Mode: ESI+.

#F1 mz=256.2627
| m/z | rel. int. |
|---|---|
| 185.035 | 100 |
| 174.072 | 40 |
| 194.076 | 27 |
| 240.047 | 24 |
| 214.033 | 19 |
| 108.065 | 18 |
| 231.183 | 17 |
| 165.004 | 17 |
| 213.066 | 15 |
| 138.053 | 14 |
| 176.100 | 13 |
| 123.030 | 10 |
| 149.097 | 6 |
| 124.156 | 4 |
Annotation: No annotation. tR 20.6 min.

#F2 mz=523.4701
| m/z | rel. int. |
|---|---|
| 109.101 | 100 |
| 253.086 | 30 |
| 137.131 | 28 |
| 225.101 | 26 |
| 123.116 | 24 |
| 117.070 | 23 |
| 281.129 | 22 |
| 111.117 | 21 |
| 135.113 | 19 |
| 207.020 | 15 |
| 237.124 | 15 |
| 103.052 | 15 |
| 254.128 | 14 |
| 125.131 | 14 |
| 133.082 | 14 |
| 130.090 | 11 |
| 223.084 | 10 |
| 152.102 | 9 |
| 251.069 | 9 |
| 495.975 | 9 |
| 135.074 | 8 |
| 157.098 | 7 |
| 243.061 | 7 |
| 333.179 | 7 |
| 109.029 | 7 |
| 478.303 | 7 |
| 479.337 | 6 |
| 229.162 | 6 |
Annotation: By mass alone: 125.131 C9H17+, 123.116 C9H15+, 117.070 C9H9+, 111.117 C8H15+, 109.101 C8H13+. tR 20.7 min.

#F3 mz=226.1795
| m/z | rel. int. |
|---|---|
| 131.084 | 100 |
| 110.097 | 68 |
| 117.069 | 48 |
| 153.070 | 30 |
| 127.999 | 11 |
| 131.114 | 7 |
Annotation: Ion formula probably C13H24NO2+. Confidence 0.73. tR 21.4 min.
Annotated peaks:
  131.084: C10H11+ loss of C3H13NO2
  117.069: C9H9+
  110.097: C7H12N+

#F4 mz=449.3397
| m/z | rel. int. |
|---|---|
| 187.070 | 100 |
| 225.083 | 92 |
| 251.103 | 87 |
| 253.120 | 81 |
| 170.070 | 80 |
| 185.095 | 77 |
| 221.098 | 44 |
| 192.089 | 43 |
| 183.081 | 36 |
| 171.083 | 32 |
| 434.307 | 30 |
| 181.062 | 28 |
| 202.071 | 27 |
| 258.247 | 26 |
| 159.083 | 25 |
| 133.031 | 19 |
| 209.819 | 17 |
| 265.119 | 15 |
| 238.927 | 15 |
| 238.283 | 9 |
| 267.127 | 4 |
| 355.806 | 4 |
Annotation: Ion formula probably C31H45O2+. This scan alone may not settle the call. Much of the strong signal is not assigned to this ion. tR 22.5 min.

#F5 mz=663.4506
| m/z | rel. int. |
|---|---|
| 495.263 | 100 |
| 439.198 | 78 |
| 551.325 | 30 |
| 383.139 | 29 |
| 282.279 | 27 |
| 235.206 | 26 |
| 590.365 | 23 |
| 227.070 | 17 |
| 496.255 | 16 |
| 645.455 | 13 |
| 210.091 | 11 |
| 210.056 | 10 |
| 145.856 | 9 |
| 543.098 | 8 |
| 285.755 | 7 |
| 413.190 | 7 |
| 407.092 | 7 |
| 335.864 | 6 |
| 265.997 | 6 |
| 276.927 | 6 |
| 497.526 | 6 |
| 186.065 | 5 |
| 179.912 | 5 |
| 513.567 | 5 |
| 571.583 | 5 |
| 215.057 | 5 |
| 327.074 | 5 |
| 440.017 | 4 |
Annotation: C42H64O4P+; most likely C42H63O4P as [M+H]+. No structure assigned. tR 22.6 min.

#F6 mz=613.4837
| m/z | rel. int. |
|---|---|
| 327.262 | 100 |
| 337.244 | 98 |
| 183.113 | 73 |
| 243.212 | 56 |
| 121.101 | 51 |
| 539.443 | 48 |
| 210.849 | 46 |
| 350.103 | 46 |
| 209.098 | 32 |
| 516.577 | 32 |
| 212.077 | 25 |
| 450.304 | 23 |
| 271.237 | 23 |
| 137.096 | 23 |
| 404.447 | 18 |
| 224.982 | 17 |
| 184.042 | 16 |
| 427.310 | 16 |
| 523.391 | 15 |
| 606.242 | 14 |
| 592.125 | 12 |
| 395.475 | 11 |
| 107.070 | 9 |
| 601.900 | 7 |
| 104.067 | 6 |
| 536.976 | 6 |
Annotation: By mass alone: 121.101 C9H13+, 107.070 C4H11O3+. tR 23.0 min.

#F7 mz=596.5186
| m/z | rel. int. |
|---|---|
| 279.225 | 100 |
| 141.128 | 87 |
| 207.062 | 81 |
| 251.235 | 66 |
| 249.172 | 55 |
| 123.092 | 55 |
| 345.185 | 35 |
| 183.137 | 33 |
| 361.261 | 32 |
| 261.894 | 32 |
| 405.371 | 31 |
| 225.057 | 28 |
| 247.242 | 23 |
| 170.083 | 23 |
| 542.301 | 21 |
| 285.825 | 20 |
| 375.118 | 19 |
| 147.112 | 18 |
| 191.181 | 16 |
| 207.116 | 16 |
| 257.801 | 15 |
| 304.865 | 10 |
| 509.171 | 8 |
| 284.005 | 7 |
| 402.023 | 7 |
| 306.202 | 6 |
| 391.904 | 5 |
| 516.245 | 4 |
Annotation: By mass alone: 141.128 C9H17O+, 123.092 C7H11N2+. tR 23.0 min.

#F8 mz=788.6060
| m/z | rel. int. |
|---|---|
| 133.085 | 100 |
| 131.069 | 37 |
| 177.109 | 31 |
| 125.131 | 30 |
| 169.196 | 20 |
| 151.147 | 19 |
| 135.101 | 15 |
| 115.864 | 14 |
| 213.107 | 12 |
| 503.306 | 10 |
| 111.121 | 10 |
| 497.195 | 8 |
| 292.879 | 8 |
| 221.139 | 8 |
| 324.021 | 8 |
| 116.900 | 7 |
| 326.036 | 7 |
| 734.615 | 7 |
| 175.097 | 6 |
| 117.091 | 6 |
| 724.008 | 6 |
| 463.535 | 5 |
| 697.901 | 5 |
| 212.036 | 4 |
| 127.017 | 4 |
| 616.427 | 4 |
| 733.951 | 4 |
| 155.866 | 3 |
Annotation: Ion formula probably C40H86NO13+. Confidence 0.65. tR 23.5 min.
Candidates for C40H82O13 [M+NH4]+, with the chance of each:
  CCCCCCCCCCCCCCCCOCCOCCOCCOCCOCCOCCOCCOCCOCCOCCOCCOCCO, p=33%
  CCCCCCCCC(CCCCCC)COCCOCCOCCOCCOCCOCCOCCOCCOCCOCCOCCOCCO, p=3%
  none of these, p=64%
Annotated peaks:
  616.427: C29H62NO12+
  503.306: C22H47O12+
  221.139: C10H21O5+
  175.097: C8H15O4+
  151.147: C11H19+
  135.101: C6H15O3+
  133.085: C6H13O3+
  131.069: C6H11O3+
  125.131: C9H17+
  117.091: C6H13O2+

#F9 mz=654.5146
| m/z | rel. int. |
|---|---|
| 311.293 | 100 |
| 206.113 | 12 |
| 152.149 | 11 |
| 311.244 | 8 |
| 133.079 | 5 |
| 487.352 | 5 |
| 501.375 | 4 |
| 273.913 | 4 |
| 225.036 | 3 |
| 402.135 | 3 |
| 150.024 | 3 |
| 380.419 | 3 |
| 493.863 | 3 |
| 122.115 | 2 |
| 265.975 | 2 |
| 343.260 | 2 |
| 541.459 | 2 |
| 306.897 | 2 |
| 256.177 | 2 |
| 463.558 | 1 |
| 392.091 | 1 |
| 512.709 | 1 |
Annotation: C34H72NO10+; most likely C34H68O10 as [M+NH4]+. No structure assigned. Confidence 0.77. tR 24.0 min.
Candidates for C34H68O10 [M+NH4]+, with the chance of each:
  CCCCCCCCCCCCCCCCCC(=O)OCCOCCOCCOCCOCCOCCOCCOCCO, p=44%
  CC(C)CCCCCCCCCCCCCCC(=O)OCCOCCOCCOCCOCCOCCOCCOCCO, p=4%
  none of these, p=52%
Annotated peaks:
  311.293: C20H39O2+

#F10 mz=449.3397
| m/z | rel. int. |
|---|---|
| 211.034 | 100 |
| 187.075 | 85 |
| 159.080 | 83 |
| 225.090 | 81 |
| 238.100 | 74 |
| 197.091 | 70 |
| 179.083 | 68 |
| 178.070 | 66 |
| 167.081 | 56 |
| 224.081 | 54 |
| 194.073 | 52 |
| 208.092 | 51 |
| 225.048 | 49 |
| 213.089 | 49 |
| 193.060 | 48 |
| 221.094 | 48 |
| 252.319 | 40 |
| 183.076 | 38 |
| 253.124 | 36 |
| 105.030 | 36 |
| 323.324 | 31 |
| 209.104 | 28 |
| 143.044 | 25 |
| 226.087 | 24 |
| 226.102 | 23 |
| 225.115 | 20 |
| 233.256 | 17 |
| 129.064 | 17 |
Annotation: Ion formula probably C31H45O2+. This scan alone may not settle the call. Much of the strong signal is not assigned to this ion. tR 24.4 min.

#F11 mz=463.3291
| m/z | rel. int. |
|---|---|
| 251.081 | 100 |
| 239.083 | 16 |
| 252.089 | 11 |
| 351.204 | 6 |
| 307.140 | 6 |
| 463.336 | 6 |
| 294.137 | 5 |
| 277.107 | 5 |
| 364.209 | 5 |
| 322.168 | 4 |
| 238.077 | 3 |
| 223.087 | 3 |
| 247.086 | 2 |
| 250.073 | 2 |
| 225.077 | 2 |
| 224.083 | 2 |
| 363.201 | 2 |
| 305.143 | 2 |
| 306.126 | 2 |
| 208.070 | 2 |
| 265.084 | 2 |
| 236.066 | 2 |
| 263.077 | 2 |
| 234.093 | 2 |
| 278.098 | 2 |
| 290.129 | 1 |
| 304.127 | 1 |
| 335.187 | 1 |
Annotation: [M+H]+ of C30H42N2O2; a weak lead is 1,4-bis(octylamino)anthracene-9,10-dione, CCCCCCCCNc1ccc(NCCCCCCCC)c2c1C(=O)c1ccccc1C2=O or something close to it. Likely class: Anthracenes. Confidence 0.52. tR 24.8 min.
Candidates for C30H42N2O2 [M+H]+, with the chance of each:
  1,4-bis(octylamino)anthracene-9,10-dione, CCCCCCCCNc1ccc(NCCCCCCCC)c2c1C(=O)c1ccccc1C2=O, p=25%
  1,4-bis(2-ethylhexylamino)anthracene-9,10-dione, CCCCC(CC)CNc1ccc(NCC(CC)CCCC)c2c1C(=O)c1ccccc1C2=O, p=25%
  none of these, p=50%
Annotated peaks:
  351.204: C22H27N2O2+
  307.140: C19H19N2O2+
  251.081: C15H11N2O2+

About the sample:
Species named by the depositors: Environmental
Instrument: Agilent 6545 LC/Q-TOF
Treatment: HydrocortisoneAcetate
Medium: GAM medium
Study: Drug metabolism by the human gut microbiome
Tags: Human microbiome, drug metabolism
Repository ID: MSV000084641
